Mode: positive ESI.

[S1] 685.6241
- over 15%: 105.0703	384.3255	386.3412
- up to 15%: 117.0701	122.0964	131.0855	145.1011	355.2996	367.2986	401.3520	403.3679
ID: Best ion formula, uncertain: C44H81N2O3+. Elutes at 1809 s.

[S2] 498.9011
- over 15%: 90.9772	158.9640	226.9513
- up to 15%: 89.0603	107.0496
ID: Likely salt cluster ion: C7H3O10F6Na6+. Elutes at 1817 s.

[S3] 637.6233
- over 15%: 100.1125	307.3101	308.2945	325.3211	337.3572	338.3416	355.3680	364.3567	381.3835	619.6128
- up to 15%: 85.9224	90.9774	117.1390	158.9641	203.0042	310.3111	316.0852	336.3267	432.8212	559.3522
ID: Ion C40H81N2O3+, likely [M+H]+ of C40H80N2O3; structure open. Elutes at 1818 s.

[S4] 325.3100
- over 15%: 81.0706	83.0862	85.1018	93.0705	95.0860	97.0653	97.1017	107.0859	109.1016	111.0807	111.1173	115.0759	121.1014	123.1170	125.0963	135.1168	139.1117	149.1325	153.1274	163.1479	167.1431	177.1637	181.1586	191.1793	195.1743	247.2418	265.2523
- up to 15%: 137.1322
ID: By mass alone: 125.0963 C8H13O+, 123.1170 C9H15+, 121.1014 C9H13+, 115.0759 C6H11O2+, 111.1173 C8H15+, 111.0807 C7H11O+, 109.1016 C8H13+, 107.0859 C8H11+, 97.1017 C7H13+, 97.0653 C6H9O+, 95.0860 C7H11+, 93.0705 C7H9+, 85.1018 C6H13+, 83.0862 C6H11+, 81.0706 C6H9+. Elutes at 1816 s.

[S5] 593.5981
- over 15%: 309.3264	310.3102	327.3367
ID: Composition C38H77N2O2+; not identified further. Elutes at 1825 s.

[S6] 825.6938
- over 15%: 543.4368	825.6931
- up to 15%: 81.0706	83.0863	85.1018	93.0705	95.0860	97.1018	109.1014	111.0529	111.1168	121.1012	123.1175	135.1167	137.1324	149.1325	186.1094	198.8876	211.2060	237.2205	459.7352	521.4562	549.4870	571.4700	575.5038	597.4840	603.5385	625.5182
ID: Composition C51H94NaO6+; not identified further. Likely class: Glycerolipids. Elutes at 1813 s.
Assigned peaks: 825.6931: C51H94NaO6+ precursor; 625.5182: C39H70NaO4+; 603.5385: C39H71O4+; 571.4700: C35H64NaO4+; 549.4870: C33H66NaO4+; 521.4562: C31H62NaO4+; 237.2205: C14H30NaO+; 211.2060: C14H27O+; 149.1325: C11H17+; 137.1324: C10H17+; 135.1167: C10H15+; 123.1175: C9H15+; 121.1012: C9H13+; 111.1168: C8H15+; 109.1014: C8H13+; 97.1018: C7H13+; 95.0860: C7H11+; 93.0705: C7H9+; 85.1018: C6H13+; 83.0863: C6H11+; 81.0706: C6H9+

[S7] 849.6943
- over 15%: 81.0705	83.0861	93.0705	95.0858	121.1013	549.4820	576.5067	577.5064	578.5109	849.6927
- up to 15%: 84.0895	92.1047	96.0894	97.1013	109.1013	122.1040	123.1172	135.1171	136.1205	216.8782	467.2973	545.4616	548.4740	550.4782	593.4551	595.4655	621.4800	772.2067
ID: Composition C53H94NaO6+; not identified further. Another ion of the same compound would help confirm this. Elutes at 1810 s.

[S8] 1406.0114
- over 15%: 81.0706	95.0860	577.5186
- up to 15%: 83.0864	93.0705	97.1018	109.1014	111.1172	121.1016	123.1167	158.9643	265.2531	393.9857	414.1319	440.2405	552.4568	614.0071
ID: Composition C77H147O17P2+; not identified further. Much of the strong signal is not assigned to this ion. Elutes at 1821 s.

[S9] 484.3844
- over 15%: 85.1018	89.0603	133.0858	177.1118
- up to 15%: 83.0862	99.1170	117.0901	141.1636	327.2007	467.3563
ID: Tentatively CCCCCCCCCCOCCOCCOCCOCCOCCOCCOCCO or a related isomer (C24H50O8, [M+NH4]+). Likely class: Organooxygen compounds. Elutes at 1812 s.
Assigned peaks: 141.1636: C10H21+; 133.0858: C6H13O3+; 99.1170: C7H15+; 89.0603: C4H9O2+; 85.1018: C6H13+; 83.0862: C6H11+
Chance of each structure for C24H50O8 [M+NH4]+: CCCCCCCCCCOCCOCCOCCOCCOCCOCCOCCO 54%; other 46%

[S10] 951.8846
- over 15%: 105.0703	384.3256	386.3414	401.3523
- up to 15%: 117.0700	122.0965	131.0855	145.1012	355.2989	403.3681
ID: By mass alone: 131.0855 C10H11+, 122.0965 C8H12N+, 117.0700 C9H9+, 105.0703 C8H9+. Elutes at 1823 s.

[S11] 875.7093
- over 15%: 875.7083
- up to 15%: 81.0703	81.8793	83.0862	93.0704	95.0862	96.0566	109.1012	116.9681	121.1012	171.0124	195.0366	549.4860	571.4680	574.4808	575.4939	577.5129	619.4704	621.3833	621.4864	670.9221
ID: Ion C55H96NaO6+, likely [M+Na]+ of C55H96O6; structure open. Likely class: Glycerolipids. This scan alone may not settle the call. Elutes at 1821 s.
Assigned peaks: 875.7083: C55H96NaO6+ precursor; 621.4864: C39H66NaO4+; 619.4704: C39H64NaO4+; 549.4860: C33H66NaO4+; 121.1012: C9H13+; 109.1012: C8H13+; 95.0862: C7H11+; 93.0704: C7H9+; 83.0862: C6H11+; 81.0703: C6H9+

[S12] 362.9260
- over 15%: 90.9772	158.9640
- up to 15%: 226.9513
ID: Likely salt cluster ion: C5H5O10Na6+. Elutes at 1820 s.

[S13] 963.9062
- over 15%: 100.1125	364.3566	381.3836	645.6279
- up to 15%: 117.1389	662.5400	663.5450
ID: By mass alone: 117.1389 C6H17N2+, 100.1125 C6H14N+. Elutes at 1825 s.

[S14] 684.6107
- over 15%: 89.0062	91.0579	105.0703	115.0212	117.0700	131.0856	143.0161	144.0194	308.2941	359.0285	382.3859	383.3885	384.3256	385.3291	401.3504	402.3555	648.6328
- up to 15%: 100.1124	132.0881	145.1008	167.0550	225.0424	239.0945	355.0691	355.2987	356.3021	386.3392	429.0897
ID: By mass alone: 131.0856 C10H11+, 117.0700 C9H9+, 105.0703 C8H9+, 100.1124 C6H14N+. Elutes at 1809 s.

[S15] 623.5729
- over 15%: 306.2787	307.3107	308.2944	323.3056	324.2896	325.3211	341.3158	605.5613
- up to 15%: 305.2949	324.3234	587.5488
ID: Ion C38H75N2O4+, likely [M+H]+ of C38H74N2O4; structure open. Elutes at 1810 s.

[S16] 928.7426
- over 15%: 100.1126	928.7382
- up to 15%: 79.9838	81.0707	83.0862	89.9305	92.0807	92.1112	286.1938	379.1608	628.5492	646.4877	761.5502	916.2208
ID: Best ion formula, uncertain: C59H100NaO6+. The selected precursor is its M+1 isotope peak. Elutes at 1819 s.

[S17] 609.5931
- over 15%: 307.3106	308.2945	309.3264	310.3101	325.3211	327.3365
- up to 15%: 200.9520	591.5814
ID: Composition C38H77N2O3+; not identified further. Elutes at 1811 s.

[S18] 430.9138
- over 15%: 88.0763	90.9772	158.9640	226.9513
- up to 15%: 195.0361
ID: Likely salt cluster ion: C6H6O12Na7+. Elutes at 1812 s.

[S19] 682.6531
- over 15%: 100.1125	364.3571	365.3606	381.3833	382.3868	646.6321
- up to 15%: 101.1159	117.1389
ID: Composition C42H85N2O4+; not identified further. The selected precursor is its M+1 isotope peak. Elutes at 1821 s.

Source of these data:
Sample origin: Homo sapiens
Instrument: Exactive (Thermo Scientific)
Study design: Human hepatoma HepG2 cells were treated with palmitate to model lipotoxicity and selective insulin resistance. Lipid profiles of untreated and palmitate-treated cells were compared by LC-MS lipidomics.
Run details: treatment: untreated control; material: hepatoma cells; strain: HepG2; extract: chloroform/methanol
Data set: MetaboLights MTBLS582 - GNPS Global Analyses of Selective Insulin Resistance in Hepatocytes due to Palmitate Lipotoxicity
Tags: Homo sapiens
